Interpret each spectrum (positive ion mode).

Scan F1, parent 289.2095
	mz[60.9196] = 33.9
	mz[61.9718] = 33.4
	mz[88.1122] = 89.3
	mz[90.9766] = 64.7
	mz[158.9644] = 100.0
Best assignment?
Reads as inorganic or metal-containing ion. This scan alone may not settle the call. The spectrum may be mixed. Observed at 22.6 min. Collision energy 21.

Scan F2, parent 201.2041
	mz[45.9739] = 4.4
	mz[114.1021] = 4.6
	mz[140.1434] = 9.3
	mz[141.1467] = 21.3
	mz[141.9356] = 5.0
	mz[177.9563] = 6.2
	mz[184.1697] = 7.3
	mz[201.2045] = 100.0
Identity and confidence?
Ion formula C12H26NO+; adduct and structure open. What was isolated is the M+1 isotope of that ion. Observed at 22.2 min. Collision energy 21.

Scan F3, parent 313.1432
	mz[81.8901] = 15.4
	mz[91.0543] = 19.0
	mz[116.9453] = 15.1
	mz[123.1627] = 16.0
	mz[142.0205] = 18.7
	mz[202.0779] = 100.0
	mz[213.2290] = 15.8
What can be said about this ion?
Ion formula probably C19H21O4+. This scan alone may not settle the call. Observed at 22.6 min. Collision energy 21.
Peaks:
  91.0543 = C7H7+
  202.0779 = C16H10+•

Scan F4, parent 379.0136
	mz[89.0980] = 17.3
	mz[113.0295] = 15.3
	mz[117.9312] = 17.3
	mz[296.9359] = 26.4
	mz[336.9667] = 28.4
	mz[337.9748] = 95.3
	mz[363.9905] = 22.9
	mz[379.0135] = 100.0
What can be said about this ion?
Reads as inorganic or metal-containing ion. The spectrum may be mixed. Observed at 22.5 min. Collision energy 21.

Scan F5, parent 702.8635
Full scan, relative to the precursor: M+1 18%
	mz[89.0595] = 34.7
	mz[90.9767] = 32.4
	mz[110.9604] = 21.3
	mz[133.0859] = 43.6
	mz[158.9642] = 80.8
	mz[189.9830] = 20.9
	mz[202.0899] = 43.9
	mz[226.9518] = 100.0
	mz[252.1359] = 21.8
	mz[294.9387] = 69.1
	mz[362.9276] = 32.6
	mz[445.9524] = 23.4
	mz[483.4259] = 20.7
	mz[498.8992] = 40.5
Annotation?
Likely salt cluster ion: C10H10O20Na11+. Observed at 22.1 min. Collision energy 21.

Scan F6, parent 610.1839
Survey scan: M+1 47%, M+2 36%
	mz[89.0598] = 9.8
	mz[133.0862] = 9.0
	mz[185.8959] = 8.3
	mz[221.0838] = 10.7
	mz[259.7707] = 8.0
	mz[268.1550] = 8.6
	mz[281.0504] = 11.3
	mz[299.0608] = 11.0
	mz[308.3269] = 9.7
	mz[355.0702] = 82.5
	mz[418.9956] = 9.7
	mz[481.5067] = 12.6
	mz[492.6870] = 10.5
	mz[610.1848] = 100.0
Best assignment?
Not annotated. Observed at 22.1 min. Collision energy 21.

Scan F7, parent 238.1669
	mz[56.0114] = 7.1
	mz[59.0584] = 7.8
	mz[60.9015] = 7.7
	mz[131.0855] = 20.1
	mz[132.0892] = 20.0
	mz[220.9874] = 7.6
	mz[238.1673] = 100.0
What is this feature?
Ion formula probably C18H21+. What was isolated is the M+1 isotope of that ion. Observed at 22.3 min. Collision energy 21.

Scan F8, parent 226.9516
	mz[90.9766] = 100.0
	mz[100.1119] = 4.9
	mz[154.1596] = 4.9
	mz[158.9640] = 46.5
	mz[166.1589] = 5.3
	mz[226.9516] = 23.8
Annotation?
Reads as inorganic or metal-containing ion. Observed at 22.0 min. Collision energy 21.

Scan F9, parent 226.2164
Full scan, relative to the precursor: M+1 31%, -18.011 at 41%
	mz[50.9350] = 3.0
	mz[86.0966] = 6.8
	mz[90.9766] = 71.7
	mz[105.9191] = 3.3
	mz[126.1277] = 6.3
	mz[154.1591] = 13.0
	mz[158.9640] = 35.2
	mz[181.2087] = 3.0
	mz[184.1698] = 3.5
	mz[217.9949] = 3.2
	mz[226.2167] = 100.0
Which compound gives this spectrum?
Ion formula C14H28NO+; adduct and structure open. This scan alone may not settle the call. Observed at 22.1 min. Collision energy 21.

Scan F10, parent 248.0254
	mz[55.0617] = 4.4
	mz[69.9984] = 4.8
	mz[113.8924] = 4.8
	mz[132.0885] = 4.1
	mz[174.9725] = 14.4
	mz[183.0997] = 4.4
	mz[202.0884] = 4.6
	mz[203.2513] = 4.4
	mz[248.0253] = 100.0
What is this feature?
Ion formula probably C8H11ClN3O2S+. This scan alone may not settle the call. Observed at 22.3 min. Collision energy 21.

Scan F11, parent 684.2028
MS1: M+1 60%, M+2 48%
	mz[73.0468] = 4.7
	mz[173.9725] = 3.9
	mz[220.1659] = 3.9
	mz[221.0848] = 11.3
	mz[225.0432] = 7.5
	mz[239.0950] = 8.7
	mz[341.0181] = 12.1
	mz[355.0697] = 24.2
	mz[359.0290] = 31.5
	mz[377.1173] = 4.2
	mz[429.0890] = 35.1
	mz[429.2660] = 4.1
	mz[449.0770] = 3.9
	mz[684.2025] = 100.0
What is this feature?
Reads as siloxane background ion. Observed at 22.3 min. Collision energy 21.

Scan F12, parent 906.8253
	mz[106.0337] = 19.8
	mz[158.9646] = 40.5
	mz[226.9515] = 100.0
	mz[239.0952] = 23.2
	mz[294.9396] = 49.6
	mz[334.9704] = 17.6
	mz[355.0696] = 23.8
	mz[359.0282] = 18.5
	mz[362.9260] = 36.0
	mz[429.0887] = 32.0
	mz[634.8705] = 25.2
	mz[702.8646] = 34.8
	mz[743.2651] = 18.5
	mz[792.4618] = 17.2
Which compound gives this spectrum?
Likely salt cluster ion: C13H13O26Na14+. This scan alone may not settle the call. Observed at 22.0 min. Collision energy 21.

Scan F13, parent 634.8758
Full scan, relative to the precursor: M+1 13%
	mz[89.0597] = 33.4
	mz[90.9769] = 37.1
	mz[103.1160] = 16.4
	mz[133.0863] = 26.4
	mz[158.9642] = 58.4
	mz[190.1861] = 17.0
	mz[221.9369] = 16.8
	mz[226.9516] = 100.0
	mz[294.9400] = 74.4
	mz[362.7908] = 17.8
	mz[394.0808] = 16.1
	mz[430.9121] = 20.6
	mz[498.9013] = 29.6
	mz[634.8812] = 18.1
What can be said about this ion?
Reads as inorganic or metal-containing ion. Observed at 22.1 min. Collision energy 21.

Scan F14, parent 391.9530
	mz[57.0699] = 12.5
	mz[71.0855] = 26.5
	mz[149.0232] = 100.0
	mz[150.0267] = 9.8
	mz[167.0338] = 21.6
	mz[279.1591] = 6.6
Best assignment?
Unassigned. The spectrum may be mixed. Observed at 22.3 min. Collision energy 21.

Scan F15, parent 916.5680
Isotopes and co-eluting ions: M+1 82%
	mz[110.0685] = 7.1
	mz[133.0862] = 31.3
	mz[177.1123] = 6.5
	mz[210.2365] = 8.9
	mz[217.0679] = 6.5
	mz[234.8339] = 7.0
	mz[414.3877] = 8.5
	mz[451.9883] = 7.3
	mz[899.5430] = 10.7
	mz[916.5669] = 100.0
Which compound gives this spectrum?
[M+NH4]+ of C40H82O21, probably OCCOCCOCCOCCOCCOCCOCCOCCOCCOCCOCCOCCOCCOCCOCCOCCOCCOCCOCCOCCO. Observed at 22.0 min. Collision energy 21.
Structure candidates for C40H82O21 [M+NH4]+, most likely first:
  OCCOCCOCCOCCOCCOCCOCCOCCOCCOCCOCCOCCOCCOCCOCCOCCOCCOCCOCCOCCO 72%
  not listed 28%
Peaks:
  133.0862 = C6H13O3+
  177.1123 = C8H17O4+
  899.5430 = C40H83O21+ (loss of NH3)
  916.5669 = precursor

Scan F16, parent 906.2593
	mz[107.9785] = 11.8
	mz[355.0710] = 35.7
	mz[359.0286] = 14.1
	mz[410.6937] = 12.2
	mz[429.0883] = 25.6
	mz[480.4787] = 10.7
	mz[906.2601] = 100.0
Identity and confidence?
Reads as siloxane background ion. This scan alone may not settle the call. Observed at 22.5 min. Collision energy 21.

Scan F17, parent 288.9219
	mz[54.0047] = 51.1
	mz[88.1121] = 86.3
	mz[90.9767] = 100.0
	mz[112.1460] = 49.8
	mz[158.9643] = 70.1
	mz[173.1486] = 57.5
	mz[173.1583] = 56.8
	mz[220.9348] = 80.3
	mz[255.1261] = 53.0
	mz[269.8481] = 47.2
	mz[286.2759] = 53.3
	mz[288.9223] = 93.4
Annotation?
Reads as inorganic or metal-containing ion. This scan alone may not settle the call. The spectrum may be mixed. Observed at 22.5 min. Collision energy 21.

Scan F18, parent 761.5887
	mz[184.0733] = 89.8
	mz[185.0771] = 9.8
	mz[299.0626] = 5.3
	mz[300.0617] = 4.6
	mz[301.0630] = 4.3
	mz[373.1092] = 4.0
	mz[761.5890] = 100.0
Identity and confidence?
Lipid PC 34:1 (C42H82NO8P, [M+H]+); chains and positions are not fixed. What was isolated is the M+1 isotope of that ion. The spectrum may be mixed. Observed at 22.5 min. Collision energy 21.

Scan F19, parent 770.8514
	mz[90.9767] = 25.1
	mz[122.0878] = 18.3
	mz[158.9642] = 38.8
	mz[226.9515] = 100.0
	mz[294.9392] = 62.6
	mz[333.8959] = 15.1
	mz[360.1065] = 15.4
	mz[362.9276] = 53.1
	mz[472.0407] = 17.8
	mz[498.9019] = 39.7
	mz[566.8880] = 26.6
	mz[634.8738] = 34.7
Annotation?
Likely salt cluster ion: C11H7O18F6Na10+. Observed at 22.0 min. Collision energy 21.

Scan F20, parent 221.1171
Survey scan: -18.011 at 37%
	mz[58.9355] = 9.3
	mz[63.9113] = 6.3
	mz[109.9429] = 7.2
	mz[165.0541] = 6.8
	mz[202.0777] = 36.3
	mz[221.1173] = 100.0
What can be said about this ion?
Ion formula probably C13H17O3+. This scan alone may not settle the call. Observed at 22.6 min. Collision energy 21.

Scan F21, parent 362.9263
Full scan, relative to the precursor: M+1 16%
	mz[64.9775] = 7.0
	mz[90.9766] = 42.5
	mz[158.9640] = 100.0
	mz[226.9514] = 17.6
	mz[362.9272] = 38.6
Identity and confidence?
Likely salt cluster ion: C5H5O10Na6+. Observed at 22.0 min. Collision energy 21.

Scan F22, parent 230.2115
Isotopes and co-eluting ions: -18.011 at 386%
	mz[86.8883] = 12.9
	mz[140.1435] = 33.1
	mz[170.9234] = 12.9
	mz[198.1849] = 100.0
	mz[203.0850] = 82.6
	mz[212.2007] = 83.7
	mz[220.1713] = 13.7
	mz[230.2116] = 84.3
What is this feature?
Ion formula probably C13H28NO2+. Observed at 22.2 min. Collision energy 21.
Peaks:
  140.1435 = C9H18N+ (loss of C4H10O2)
  198.1849 = C12H24NO+ (loss of CH4O)
  212.2007 = C13H26NO+ (loss of H2O)
  230.2116 = precursor

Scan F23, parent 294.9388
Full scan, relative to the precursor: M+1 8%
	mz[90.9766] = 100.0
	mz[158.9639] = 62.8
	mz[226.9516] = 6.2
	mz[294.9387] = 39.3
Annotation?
Reads as inorganic or metal-containing ion. Observed at 22.0 min. Collision energy 21.

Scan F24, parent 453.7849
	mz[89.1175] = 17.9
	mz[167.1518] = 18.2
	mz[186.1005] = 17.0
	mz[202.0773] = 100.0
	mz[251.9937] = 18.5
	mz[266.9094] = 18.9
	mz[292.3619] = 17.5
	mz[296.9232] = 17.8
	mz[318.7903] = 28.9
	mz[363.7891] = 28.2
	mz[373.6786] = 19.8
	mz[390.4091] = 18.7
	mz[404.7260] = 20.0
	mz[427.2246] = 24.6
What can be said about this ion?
Reads as inorganic or metal-containing ion. This scan alone may not settle the call. Observed at 22.7 min. Collision energy 21.

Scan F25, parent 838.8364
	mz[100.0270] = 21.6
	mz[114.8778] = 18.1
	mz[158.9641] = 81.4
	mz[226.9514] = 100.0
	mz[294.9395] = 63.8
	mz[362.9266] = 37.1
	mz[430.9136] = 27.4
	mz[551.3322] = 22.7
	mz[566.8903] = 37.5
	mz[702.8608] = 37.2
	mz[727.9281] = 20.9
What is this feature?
Likely salt cluster ion: C12H8O20F6Na11+. Observed at 22.0 min. Collision energy 21.

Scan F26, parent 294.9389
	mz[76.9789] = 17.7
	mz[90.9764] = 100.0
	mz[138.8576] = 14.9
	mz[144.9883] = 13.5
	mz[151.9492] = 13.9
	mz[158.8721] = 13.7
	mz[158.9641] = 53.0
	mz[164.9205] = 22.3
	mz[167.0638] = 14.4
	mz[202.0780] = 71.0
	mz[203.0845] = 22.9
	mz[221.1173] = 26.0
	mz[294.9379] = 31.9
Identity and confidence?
Likely salt cluster ion: C4O4F6Na3+. Observed at 22.7 min. Collision energy 21.

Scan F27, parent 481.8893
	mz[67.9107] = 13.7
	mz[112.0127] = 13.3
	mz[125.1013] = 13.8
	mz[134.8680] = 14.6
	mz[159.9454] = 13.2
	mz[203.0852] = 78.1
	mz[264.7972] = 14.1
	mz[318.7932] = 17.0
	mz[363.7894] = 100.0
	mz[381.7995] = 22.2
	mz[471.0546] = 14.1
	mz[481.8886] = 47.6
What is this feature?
Reads as inorganic or metal-containing ion. Observed at 22.6 min. Collision energy 21.

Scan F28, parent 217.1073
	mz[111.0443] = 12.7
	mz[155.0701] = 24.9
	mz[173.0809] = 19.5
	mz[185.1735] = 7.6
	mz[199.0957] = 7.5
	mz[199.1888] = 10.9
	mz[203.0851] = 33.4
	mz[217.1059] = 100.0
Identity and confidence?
Ion formula probably C10H17O5+. This spectrum alone may not be enough to confirm it. Observed at 22.6 min. Collision energy 21.
Structure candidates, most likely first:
  bis(2-hydroxyethyl) hexanedioate, O=C(CCCCC(=O)OCCO)OCCO as [M+H-H2O]+ 10%
  Lactone G (AA-DEG), O=C1CCCCC(=O)OCCOCCO1 as [M+H]+ 10%
  6-[2-(2-hydroxyethoxy)ethoxy]-6-oxohexanoic acid, O=C(O)CCCCC(=O)OCCOCCO as [M+H-H2O]+ 7%
  not listed 73%
Peaks:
  111.0443 = C6H7O2+ (loss of C4H10O3)
  155.0701 = C8H11O3+ (loss of C2H6O2)
  173.0809 = C8H13O4+ (loss of C2H4O)
  199.0957 = C10H15O4+ (loss of H2O)
  217.1059 = precursor

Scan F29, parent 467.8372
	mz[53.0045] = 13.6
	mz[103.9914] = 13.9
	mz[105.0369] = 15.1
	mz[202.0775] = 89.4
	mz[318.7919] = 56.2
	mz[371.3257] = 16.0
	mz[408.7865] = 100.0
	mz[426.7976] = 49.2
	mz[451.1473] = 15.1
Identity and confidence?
Reads as inorganic or metal-containing ion. Observed at 22.6 min. Collision energy 21.

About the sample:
Species: Homo sapiens; human cytomegalovirus
Mass spectrometer: Thermo Orbitrap Exploris 240
Study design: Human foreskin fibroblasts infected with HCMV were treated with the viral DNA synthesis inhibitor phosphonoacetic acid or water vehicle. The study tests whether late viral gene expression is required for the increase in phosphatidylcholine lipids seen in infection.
Sample metadata: dose: 100 ug/mL; treatment: HCMV infection with phosphonoacetic acid; method: positive mode, reversed phase C18; time: 72 hours post infection; material: cultured primary fibroblast cells; strain: primary human foreskin fibroblasts (HFF)
Dataset: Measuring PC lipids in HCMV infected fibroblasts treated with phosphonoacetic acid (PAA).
